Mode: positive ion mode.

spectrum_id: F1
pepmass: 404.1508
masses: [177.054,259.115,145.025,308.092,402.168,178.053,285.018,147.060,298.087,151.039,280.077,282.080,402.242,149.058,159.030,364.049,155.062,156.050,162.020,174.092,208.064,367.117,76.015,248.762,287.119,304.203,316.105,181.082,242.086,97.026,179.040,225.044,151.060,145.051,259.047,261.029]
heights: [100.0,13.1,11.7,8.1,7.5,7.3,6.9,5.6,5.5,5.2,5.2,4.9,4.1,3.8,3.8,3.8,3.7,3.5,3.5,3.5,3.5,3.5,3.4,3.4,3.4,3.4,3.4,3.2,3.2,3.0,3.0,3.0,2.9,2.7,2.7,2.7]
Likely formula C15H27NO10 ([M+Na]+, ion C15H27NNaO10+). Another ion of the same compound would help confirm this. (p = 0.80). RT 1.2 min.
Fragment ions: 151.039: C8H7O3+; 177.054: C10H9O3+; 298.087: C11H17NNaO7+; 308.092: C9H19NNaO9+

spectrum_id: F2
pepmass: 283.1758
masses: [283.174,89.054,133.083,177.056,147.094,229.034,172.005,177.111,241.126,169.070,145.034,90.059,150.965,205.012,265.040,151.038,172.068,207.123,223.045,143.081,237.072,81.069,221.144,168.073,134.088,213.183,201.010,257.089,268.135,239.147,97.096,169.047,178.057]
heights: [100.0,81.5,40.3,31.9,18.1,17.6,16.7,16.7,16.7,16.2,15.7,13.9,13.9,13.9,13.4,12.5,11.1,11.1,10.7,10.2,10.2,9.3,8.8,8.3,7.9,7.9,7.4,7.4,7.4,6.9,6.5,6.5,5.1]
Ion formula probably C12H27O7+. A better scan would help confirm this. Some main peaks are unassigned, so the spectrum may be mixed. RT 1.5 min.

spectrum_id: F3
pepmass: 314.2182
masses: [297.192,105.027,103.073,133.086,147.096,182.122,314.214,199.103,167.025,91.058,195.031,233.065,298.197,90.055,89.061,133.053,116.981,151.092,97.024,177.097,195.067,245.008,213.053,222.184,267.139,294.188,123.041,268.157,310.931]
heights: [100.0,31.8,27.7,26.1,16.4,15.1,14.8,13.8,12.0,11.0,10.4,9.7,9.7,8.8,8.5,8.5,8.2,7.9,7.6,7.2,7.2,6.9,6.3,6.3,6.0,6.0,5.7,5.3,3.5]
Ion formula probably C13H32NO7+. A better scan would help confirm this. RT 1.9 min.

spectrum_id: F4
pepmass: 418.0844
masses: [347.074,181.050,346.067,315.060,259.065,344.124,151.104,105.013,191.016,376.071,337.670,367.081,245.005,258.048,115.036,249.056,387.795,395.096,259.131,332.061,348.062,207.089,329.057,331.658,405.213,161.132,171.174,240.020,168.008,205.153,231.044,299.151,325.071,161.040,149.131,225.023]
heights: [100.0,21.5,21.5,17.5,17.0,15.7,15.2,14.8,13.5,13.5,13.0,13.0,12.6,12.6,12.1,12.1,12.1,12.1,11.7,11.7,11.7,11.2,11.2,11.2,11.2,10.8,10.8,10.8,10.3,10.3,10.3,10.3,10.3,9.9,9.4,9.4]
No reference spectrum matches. Formula: undetermined. Losses from the precursor: C2H2O to 376.071. Small ions: 161.132 C12H17+. RT 3.3 min.

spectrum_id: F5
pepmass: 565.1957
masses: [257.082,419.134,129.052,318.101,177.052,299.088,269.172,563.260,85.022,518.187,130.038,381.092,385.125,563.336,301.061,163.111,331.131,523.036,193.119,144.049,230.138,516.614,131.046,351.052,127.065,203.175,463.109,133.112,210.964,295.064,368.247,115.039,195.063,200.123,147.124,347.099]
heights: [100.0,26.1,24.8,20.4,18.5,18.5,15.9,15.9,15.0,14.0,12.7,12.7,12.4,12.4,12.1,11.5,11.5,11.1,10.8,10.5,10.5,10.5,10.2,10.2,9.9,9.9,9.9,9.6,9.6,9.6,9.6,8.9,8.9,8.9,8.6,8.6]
Ion formula C27H33O13+; adduct and structure open. A better scan would help confirm this. RT 3.4 min.

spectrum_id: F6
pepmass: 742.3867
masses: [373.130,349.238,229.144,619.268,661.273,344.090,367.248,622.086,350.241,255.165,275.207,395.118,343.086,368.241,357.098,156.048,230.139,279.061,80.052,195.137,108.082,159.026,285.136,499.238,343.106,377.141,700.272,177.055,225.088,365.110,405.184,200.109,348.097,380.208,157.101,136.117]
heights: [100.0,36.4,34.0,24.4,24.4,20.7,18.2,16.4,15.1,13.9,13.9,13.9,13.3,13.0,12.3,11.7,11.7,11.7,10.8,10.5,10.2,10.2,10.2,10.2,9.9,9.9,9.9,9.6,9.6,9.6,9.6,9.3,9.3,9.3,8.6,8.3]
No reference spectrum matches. Formula: undetermined. Small ions: 157.101 C12H13+, 108.082 C7H10N+. RT 4.5 min.

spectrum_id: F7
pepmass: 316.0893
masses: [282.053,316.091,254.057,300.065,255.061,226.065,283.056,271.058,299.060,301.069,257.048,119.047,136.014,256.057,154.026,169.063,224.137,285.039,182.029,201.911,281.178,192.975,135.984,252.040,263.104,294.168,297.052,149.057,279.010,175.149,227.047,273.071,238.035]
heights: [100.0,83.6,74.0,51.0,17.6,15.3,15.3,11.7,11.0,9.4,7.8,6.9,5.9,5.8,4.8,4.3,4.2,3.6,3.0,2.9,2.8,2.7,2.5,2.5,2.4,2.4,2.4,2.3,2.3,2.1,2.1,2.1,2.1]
Likely formula C17H14O6 ([M+H]+, ion C17H15O6+). The selected precursor is its M+1 isotope peak. (p = 0.79). RT 4.7 min.

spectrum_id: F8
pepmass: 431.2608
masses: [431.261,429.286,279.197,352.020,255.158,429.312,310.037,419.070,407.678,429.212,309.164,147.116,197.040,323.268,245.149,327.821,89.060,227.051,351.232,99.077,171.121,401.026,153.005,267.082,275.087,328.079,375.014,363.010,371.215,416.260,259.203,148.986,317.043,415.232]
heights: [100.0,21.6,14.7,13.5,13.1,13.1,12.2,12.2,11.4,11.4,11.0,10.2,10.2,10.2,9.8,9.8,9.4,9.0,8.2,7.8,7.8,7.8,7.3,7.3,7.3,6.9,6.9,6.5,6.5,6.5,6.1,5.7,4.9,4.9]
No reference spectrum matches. Formula: undetermined. Small ions: 147.116 C11H15+, 89.060 C4H9O2+. Possible markers: 89.060 (polyethylene glycol unit). RT 4.9 min.

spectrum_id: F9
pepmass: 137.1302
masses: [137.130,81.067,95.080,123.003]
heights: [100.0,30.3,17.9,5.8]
Ion formula probably C8H18Na+. (p = 0.54). RT 5.2 min.
Ranked candidates for C8H18 [M+Na]+: 2-Methylheptane, CCCCCC(C)C (0.30); Octane, CCCCCCCC (0.03); other (0.67)

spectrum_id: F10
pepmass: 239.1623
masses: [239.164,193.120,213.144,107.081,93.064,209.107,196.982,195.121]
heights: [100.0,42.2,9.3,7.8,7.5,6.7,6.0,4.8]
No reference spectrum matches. Candidate ion formulas, none certain: C14H23O3+ (29% of fragment height). Losses from the precursor: C2H6O to 193.120. RT 5.7 min.

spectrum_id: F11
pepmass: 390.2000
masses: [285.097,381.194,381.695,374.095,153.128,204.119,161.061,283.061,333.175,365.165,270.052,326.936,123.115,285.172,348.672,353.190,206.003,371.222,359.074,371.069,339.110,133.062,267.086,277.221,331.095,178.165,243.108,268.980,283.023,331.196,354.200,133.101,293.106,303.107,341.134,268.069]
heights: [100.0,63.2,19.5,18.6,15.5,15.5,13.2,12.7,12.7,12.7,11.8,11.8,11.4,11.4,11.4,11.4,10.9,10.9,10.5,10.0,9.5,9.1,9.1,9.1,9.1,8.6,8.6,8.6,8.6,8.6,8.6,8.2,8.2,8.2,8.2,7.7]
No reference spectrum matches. Formula: undetermined. Small ions: 153.128 C10H17O+, 133.101 C10H13+. RT 6.6 min.

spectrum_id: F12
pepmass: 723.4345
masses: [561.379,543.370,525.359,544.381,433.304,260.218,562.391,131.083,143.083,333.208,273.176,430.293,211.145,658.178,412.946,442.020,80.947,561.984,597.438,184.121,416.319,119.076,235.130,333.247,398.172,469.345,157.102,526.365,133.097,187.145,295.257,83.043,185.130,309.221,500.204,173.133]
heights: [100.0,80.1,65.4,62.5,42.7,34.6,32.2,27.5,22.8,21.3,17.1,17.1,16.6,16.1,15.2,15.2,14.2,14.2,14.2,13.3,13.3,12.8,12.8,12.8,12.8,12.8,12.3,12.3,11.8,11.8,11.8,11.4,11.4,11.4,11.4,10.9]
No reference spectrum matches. Formula: undetermined. Losses from the precursor: C6H10O5 to 561.379, C6H12O6 to 543.370. RT 6.6 min.

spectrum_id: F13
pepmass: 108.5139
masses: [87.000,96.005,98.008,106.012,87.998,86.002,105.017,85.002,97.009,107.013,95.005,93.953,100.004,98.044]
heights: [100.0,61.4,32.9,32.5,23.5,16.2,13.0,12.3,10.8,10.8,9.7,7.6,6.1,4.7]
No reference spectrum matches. Formula: undetermined. RT 14.7 min.

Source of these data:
Source: Citrus sinensis
Mass spectrometer: maXis 4G
Material: leaf
Extract: ethanol (100%)
Data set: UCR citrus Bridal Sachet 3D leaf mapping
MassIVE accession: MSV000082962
